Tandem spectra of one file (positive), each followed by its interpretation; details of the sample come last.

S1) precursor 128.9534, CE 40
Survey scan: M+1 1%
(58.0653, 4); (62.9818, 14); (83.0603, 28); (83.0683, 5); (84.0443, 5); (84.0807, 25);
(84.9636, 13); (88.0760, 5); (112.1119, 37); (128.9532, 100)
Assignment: Mass differences fit CO2 to 84.9636. RT 968 s.

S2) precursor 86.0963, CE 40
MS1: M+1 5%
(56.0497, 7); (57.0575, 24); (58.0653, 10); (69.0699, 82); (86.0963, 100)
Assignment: Ion C5H12N+, likely [M+H]+ of C5H11N; structure open. RT 976 s.
Assigned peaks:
  86.0963 = precursor
  69.0699 = C5H9+
  58.0653 = C3H8N+
  56.0497 = C3H6N+

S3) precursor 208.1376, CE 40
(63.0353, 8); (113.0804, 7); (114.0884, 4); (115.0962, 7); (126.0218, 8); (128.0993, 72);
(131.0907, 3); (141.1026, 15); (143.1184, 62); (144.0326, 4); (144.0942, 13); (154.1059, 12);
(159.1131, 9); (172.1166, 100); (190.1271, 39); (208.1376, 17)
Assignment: Mass differences fit H2O to 190.1271, 2 H2O to 172.1166, 3 H2O to 154.1059. RT 979 s.

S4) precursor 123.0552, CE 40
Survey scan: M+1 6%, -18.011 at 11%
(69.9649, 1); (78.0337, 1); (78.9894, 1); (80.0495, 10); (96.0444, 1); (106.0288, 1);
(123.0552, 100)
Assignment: [M+H]+ of C6H6N2O; best candidate, uncertain: Nicotinamide, NC(=O)c1cccnc1. Class: Pyridines and derivatives. RT 984 s.
Possible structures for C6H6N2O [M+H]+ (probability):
  Nicotinamide, NC(=O)c1cccnc1, p=61%
  not listed, p=39%
Assigned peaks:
  123.0552 = precursor
  106.0288 = C6H4NO+
  96.0444 = C5H6NO+
  80.0495 = C5H6N+
  78.0337 = C5H4N+

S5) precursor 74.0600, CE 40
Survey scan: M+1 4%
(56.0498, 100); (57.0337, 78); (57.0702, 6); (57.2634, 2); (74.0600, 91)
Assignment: Ion C3H8NO+, likely [M+H]+ of C3H7NO; structure open. RT 996 s.
Possible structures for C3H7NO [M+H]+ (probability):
  Aminoacetone, CC(=O)CN, p=32%
  not listed, p=68%
Assigned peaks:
  74.0600 = precursor
  57.0337 = C3H5O+
  56.0498 = C3H6N+

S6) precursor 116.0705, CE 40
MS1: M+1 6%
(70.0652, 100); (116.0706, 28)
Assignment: Composition C5H10NO2+; not identified further. May be an in-source fragment. RT 999 s.
Assigned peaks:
  116.0706 = precursor
  70.0652 = C4H8N+

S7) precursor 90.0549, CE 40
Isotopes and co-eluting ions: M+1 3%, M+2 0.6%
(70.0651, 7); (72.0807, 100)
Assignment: Composition C3H8NO2+; not identified further. Some main peaks are unassigned, so the spectrum may be mixed. RT 1004 s.

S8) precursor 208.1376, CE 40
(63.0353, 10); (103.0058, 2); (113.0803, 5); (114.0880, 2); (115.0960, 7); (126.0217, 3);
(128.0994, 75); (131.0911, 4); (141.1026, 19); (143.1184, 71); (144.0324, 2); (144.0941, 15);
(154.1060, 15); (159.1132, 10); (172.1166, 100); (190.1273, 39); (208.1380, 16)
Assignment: Mass differences fit H2O to 190.1273, 2 H2O to 172.1166, 3 H2O to 154.1060. RT 1005 s.

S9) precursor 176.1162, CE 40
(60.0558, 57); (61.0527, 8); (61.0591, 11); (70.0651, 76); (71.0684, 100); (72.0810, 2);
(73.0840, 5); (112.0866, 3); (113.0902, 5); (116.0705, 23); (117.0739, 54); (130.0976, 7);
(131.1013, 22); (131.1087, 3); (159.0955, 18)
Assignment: Low-mass fragments fit 130.0976 C5H12N3O+, 116.0705 C5H10NO2+, 70.0651 C4H8N+. Commonly read as 70.0651 (proline immonium), though other structures fit. The spectrum may be mixed. RT 1007 s.

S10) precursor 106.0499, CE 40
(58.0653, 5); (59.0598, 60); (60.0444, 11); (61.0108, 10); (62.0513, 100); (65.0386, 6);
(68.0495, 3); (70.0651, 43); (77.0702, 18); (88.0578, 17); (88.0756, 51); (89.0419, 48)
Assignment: Composition C3H8NO3+; not identified further. Some main peaks are unassigned, so the spectrum may be mixed. The spectrum may be mixed. RT 1014 s.

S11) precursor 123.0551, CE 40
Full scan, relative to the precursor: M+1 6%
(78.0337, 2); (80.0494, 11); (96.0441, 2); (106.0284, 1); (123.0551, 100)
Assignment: [M+H]+ of C6H6N2O; best candidate, uncertain: Nicotinamide, NC(=O)c1cccnc1. Class: Pyridines and derivatives. RT 1018 s.
Possible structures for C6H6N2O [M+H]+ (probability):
  Nicotinamide, NC(=O)c1cccnc1, p=62%
  not listed, p=38%
Assigned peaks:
  123.0551 = precursor
  106.0284 = C6H4NO+
  96.0441 = C5H6NO+
  80.0494 = C5H6N+
  78.0337 = C5H4N+

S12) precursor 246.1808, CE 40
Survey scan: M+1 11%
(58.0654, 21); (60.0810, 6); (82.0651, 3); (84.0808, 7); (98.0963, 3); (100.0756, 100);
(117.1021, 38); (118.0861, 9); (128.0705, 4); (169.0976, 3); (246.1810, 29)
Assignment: Ion C11H24N3O3+, likely [M]+ of C11H24N3O3; structure open. Class: Carboxylic acids and derivatives. RT 1020 s.
Possible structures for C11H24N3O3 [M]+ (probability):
  C[N+](C)(C)CC(=O)NCCCCC(N)C(=O)O, p=22%
  C[N+](C)(C)CC(=O)NC(CCCCN)C(=O)O (in silico), p=12%
  not listed, p=66%
Assigned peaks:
  246.1810 = precursor
  118.0861 = C5H12NO2+
  117.1021 = C5H13N2O+
  100.0756 = C5H10NO+
  84.0808 = C5H10N+
  60.0810 = C3H10N+
  58.0654 = C3H8N+

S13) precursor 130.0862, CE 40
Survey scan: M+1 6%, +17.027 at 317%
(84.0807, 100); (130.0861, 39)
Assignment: Ion C6H12NO2+, likely [M+H]+ of C6H11NO2; structure open. Class: Carboxylic acids and derivatives. RT 1026 s.
Possible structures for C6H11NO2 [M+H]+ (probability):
  Pipecolic acid, O=C(O)C1CCCCN1, p=27%
  not listed, p=73%
Assigned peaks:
  130.0861 = precursor
  84.0807 = C5H10N+

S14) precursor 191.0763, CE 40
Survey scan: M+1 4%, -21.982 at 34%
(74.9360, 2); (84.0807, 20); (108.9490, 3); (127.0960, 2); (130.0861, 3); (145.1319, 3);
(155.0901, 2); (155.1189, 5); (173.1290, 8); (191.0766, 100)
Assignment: No confident match or formula. RT 1027 s.

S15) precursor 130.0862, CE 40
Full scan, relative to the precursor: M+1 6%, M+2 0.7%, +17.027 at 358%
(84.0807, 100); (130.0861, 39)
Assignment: Ion C6H12NO2+, likely [M+H]+ of C6H11NO2; structure open. This scan alone may not settle the call. RT 1049 s.
Possible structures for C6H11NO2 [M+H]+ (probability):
  cycloleucine, NC1(C(=O)O)CCCC1, p=10%
  not listed, p=90%
Assigned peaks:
  130.0861 = precursor
  84.0807 = C5H10N+

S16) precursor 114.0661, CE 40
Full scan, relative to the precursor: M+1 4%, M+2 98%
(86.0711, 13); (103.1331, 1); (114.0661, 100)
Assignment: Ion C4H8N3O+, likely [M+H]+ of C4H7N3O; structure open. This scan alone may not settle the call. RT 1049 s.
Possible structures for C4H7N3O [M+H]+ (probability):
  Creatinine, Cn1cc(O)nc1N, p=17%
  not listed, p=83%
Assigned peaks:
  114.0661 = precursor
  86.0711 = C3H8N3+

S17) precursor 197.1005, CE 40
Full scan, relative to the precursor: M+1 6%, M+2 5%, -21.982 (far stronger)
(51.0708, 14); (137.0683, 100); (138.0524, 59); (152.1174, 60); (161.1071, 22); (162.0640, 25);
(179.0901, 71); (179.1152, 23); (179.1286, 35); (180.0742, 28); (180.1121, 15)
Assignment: [M+Na]+ of C6H14N4O2; a weak lead is Arginine, NC(N)=NCCCC(N)C(=O)O or something close to it. Class: Carboxylic acids and derivatives. RT 1054 s.
Possible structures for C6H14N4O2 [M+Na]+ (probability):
  Arginine, NC(N)=NCCCC(N)C(=O)O, p=26%
  not listed, p=74%
Assigned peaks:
  180.0742 = C6H11N3NaO2+
  179.0901 = C6H12N4NaO+
  138.0524 = C5H9NNaO2+
  137.0683 = C5H10N2NaO+

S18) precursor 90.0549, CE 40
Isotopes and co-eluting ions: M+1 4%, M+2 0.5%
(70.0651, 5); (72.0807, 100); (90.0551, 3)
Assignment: Composition C3H8NO2+; not identified further. Some main peaks are unassigned, so the spectrum may be mixed. RT 1059 s.

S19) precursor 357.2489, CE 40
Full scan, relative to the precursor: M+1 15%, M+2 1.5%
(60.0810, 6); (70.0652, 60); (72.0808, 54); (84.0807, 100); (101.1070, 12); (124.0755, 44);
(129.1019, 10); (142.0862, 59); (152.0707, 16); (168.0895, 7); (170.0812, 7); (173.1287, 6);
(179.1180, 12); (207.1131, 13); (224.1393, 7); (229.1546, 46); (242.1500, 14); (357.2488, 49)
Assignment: Ion formula probably C17H33N4O4+. This spectrum alone may not be enough to confirm it. RT 1059 s.
Assigned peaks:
  357.2488 = precursor
  242.1500 = C11H20N3O3+
  229.1546 = C11H21N2O3+
  224.1393 = C11H18N3O2+
  179.1180 = C10H15N2O+
  173.1287 = C8H17N2O2+
  170.0812 = C8H12NO3+
  152.0707 = C8H10NO2+
  142.0862 = C7H12NO2+
  129.1019 = C6H13N2O+
  124.0755 = C7H10NO+
  101.1070 = C5H13N2+
  84.0807 = C5H10N+
  72.0808 = C4H10N+
  70.0652 = C4H8N+
  60.0810 = C3H10N+

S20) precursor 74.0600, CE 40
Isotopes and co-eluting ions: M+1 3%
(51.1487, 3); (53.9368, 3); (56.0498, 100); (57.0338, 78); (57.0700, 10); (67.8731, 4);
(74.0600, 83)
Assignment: Ion C3H8NO+, likely [M+H]+ of C3H7NO; structure open. RT 1066 s.
Possible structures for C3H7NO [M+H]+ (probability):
  Aminoacetone, CC(=O)CN, p=41%
  not listed, p=59%
Assigned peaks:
  74.0600 = precursor
  57.0338 = C3H5O+
  56.0498 = C3H6N+

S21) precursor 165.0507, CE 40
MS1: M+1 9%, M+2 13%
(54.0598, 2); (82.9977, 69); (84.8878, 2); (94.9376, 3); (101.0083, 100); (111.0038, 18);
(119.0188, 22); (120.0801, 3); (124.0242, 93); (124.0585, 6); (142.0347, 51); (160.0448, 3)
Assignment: Reads as magnesium adduct ion (MgC6H9N2O2+). RT 1069 s.

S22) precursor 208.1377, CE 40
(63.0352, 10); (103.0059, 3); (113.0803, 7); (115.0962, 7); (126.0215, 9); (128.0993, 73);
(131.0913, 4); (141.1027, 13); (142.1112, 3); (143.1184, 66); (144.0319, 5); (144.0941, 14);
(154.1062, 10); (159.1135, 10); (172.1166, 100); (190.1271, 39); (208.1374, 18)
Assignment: Mass differences fit H2O to 190.1271, 2 H2O to 172.1166. RT 1074 s.

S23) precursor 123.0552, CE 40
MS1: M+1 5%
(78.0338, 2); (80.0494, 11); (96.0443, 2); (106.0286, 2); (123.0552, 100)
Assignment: [M+H]+ of C6H6N2O; best candidate, uncertain: Nicotinamide, NC(=O)c1cccnc1. Class: Pyridines and derivatives. RT 1075 s.
Possible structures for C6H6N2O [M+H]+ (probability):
  Nicotinamide, NC(=O)c1cccnc1, p=62%
  not listed, p=38%
Assigned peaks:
  123.0552 = precursor
  106.0286 = C6H4NO+
  96.0443 = C5H6NO+
  80.0494 = C5H6N+
  78.0338 = C5H4N+

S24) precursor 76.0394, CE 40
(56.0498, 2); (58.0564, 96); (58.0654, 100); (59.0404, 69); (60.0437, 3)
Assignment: Composition C2H6NO2+; not identified further. Some main peaks are unassigned, so the spectrum may be mixed. The spectrum may be mixed. RT 1090 s.

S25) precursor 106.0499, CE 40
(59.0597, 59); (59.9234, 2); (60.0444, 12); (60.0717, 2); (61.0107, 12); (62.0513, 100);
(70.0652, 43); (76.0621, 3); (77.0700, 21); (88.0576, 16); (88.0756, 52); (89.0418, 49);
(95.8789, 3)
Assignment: Composition C3H8NO3+; not identified further. Some main peaks are unassigned, so the spectrum may be mixed. The spectrum may be mixed. RT 1094 s.

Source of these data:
Sample origin: Mus musculus
Instrument: Thermo Q Exactive Orbitrap
This injection: treatment: none (no isotopic labeling); strain: Rx-GFP knock-in EB5 embryonic stem cell line; material: embryonic stem cell derived eye organoids; genotype: wild type; extract: 80% methanol; chromatography: HILIC; XBridge BEH Amide (100 x 3.0mm, 3.5um)
Dataset: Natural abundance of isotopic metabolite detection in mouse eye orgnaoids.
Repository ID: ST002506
